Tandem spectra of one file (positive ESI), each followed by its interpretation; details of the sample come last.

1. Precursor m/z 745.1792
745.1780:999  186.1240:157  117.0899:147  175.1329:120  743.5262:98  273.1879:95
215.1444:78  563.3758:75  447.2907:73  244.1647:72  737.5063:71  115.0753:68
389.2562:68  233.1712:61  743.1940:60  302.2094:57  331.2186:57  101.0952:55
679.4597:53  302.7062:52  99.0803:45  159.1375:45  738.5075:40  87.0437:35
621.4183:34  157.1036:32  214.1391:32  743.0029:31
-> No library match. Formula: undetermined. By mass alone: 115.0753 C6H11O2+, 87.0437 C4H7O2+. RT = 8.4 min

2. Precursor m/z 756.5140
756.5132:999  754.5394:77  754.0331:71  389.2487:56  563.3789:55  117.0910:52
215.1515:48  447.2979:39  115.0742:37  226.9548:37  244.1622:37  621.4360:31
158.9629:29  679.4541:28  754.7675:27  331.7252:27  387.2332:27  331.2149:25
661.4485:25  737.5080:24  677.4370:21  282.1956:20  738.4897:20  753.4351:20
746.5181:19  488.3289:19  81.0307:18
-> Ion formula probably C41H75NO9P+. This scan alone may not settle the call. RT = 8.5 min

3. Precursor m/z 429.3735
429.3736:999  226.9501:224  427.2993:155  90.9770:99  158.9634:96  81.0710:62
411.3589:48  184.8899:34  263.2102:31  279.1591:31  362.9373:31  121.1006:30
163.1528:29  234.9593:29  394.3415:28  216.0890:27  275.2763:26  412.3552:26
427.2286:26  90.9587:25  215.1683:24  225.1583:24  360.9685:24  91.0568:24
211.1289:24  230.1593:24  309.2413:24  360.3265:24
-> Ion formula probably C29H49O2+. RT = 8.5 min

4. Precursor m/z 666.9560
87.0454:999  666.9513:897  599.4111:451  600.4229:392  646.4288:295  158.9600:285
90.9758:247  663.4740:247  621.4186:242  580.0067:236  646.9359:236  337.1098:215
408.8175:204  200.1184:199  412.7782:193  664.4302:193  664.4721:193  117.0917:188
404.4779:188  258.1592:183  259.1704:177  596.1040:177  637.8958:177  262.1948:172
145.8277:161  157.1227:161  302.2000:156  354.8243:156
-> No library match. Formula: undetermined. By mass alone: 157.1227 C9H17O2+, 117.0917 C6H13O2+. RT = 8.3 min

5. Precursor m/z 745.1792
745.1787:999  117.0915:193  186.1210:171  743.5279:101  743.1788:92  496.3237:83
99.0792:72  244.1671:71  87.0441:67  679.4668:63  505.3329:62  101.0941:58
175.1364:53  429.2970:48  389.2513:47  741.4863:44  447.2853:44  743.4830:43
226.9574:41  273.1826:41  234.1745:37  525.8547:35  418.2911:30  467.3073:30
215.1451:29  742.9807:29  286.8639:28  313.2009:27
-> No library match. Formula: undetermined. By mass alone: 117.0915 C6H13O2+, 87.0441 C4H7O2+. RT = 8.3 min

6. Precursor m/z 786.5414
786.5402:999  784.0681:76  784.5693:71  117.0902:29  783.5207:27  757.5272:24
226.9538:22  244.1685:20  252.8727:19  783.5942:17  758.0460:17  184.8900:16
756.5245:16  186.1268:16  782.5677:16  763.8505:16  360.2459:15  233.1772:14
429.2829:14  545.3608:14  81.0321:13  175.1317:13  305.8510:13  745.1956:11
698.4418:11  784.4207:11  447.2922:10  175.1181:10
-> Ion formula probably C46H77NO7P+. This scan alone may not settle the call. RT = 8.5 min

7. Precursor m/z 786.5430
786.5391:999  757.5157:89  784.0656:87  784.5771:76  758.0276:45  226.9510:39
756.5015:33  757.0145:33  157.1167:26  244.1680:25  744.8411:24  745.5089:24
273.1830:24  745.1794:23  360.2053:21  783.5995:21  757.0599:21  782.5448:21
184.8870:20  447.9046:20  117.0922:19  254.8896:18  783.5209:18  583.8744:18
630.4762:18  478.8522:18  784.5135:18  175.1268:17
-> Ion formula probably C46H77NO7P+. This scan alone may not settle the call. RT = 8.5 min

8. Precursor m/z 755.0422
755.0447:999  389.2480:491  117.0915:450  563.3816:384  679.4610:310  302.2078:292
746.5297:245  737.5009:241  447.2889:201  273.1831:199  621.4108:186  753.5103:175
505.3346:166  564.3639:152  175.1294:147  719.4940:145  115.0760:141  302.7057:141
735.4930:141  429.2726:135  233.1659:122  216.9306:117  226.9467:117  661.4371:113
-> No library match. Formula: undetermined. By mass alone: 117.0915 C6H13O2+, 115.0760 C6H11O2+. RT = 8.4 min

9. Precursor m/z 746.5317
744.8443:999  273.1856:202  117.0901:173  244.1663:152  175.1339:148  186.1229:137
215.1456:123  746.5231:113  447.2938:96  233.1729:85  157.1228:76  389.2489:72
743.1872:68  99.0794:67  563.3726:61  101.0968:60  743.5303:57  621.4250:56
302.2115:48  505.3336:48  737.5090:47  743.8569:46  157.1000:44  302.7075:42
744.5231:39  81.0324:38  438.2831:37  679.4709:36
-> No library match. Formula: undetermined. By mass alone: 157.1228 C9H17O2+, 101.0968 C6H13O+. RT = 8.4 min

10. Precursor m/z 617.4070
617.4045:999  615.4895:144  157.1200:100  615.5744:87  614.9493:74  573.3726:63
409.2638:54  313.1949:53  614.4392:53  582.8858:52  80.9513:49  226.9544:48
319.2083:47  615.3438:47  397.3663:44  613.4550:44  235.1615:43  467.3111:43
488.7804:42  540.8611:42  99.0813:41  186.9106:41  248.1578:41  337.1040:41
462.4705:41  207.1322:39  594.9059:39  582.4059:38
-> Ion formula probably C36H57O8+. This scan alone may not settle the call. RT = 8.5 min

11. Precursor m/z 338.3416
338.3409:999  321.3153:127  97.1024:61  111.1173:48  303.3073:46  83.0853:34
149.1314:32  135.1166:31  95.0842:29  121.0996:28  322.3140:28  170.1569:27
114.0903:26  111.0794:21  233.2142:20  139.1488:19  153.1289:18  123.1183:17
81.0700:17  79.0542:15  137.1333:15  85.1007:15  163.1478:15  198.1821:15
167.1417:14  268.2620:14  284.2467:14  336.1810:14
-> Likely formula C22H43NO ([M+H]+, ion C22H44NO+). RT = 8.3 min.
Peaks:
  338.3409 = precursor
  321.3153 = C22H41O+ (loss of NH3)
  268.2620 = C17H34NO+ (loss of C5H10)
  163.1478 = C12H19+
  149.1314 = C11H17+
  139.1488 = C10H19+
  135.1166 = C10H15+
  114.0903 = C6H12NO+
  111.1173 = C8H15+
  111.0794 = C7H11O+
  85.1007 = C6H13+
  83.0853 = C6H11+
  81.0700 = C6H9+
  79.0542 = C6H7+

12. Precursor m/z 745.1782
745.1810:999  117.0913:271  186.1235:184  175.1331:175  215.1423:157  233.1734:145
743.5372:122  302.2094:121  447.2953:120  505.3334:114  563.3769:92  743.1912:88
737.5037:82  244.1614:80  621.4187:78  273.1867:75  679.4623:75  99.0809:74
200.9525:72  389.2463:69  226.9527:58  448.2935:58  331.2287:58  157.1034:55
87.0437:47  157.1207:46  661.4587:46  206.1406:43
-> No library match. Formula: undetermined. By mass alone: 117.0913 C6H13O2+, 99.0809 C6H11O+, 87.0437 C4H7O2+. RT = 8.4 min

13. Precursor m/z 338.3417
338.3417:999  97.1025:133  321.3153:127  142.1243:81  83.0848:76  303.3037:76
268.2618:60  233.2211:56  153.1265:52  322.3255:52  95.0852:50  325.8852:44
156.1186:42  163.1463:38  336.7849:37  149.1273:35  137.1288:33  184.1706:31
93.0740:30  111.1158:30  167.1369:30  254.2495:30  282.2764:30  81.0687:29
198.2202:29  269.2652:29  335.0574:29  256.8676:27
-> The ion is C22H44NO+. RT = 8.4 min

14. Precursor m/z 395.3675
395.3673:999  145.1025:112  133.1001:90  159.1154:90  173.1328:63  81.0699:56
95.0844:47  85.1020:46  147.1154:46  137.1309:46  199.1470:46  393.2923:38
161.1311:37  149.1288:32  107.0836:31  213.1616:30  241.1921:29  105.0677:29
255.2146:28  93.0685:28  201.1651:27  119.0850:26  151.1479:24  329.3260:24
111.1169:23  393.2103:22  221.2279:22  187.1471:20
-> The ion is C29H47+. This scan alone may not settle the call. RT = 8.4 min

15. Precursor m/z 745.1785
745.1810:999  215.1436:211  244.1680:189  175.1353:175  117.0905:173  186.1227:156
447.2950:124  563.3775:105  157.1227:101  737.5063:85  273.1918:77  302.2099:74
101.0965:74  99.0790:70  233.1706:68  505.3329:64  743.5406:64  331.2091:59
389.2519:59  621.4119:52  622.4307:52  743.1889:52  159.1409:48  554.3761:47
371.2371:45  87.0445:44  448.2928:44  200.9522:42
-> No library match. Formula: undetermined. By mass alone: 157.1227 C9H17O2+, 101.0965 C6H13O+, 87.0445 C4H7O2+. RT = 8.4 min

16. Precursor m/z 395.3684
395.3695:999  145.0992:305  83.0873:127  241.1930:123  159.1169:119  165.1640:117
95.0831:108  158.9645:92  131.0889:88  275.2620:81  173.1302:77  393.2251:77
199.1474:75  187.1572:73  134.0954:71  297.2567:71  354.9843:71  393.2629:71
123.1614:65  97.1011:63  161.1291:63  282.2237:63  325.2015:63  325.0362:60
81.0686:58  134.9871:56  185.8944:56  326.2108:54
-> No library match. Formula: undetermined. By mass alone: 165.1640 C12H21+, 159.1169 C12H15+, 134.0954 C9H12N+, 97.1011 C7H13+. RT = 8.4 min

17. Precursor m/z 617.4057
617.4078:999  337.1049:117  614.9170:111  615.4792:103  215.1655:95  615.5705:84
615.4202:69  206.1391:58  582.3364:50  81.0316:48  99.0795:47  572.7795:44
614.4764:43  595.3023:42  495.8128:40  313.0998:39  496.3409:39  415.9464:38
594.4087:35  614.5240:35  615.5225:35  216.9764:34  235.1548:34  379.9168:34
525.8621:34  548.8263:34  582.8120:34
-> Ion formula probably C36H57O8+. This scan alone may not settle the call. RT = 8.5 min

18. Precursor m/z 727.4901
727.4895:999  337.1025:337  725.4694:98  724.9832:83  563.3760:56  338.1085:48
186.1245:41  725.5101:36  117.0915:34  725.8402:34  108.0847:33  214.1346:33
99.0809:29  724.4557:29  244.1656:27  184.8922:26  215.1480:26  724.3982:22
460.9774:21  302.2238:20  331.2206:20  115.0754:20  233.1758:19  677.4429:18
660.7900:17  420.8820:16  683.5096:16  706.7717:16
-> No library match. Formula: undetermined. By mass alone: 117.0915 C6H13O2+, 115.0754 C6H11O2+, 99.0809 C6H11O+. RT = 8.3 min

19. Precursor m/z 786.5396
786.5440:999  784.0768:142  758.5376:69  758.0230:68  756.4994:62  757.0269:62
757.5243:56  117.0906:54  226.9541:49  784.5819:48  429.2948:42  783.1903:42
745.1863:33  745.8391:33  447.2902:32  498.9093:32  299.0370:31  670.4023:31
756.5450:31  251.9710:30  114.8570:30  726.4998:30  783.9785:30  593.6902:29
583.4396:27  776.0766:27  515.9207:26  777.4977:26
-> Ion formula probably C46H77NO7P+. This scan alone may not settle the call. RT = 8.5 min

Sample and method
Source: Homo sapiens
MS platform: maXis
Study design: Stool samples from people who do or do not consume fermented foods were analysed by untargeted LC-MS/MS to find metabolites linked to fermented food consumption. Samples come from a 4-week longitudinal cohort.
Run details: material: feces
Study: Danone fermentation study
Tags: fecal, fermentation, fermented foods
